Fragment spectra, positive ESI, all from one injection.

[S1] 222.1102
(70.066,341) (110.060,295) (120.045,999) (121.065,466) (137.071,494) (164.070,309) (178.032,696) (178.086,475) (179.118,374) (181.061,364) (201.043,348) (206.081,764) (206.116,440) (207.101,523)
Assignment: Tentative composition C10H17NNaO3+. Another ion of the same compound would help confirm this. tR 8.2 min.

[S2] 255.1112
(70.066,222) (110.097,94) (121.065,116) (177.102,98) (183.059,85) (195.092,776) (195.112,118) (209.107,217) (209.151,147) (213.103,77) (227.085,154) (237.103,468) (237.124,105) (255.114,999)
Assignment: Tentative composition C15H15N2O2+. tR 8.2 min.
Peak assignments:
255.114: C15H15N2O2+ precursor
237.103: C15H13N2O+ loss of H2O
213.103: C13H13N2O+ loss of C2H2O
209.107: C14H13N2+ loss of CH2O2
195.092: C13H11N2+ loss of C2H4O2
121.065: C8H9O+ loss of C7H6N2O
70.066: C4H8N+ loss of C11H7NO2

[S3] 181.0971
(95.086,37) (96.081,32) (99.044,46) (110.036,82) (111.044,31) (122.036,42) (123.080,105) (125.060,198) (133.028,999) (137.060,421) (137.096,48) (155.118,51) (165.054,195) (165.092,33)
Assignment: Tentative composition C9H13N2O2+. This scan alone may not settle the call. Much of the strong signal is not assigned to this ion. tR 8.2 min.

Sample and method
Organism listed for the study: Streptomyces
Instrument: Q Exactive
Medium: MYM
Extract: methanol
Genotype: wild type
Data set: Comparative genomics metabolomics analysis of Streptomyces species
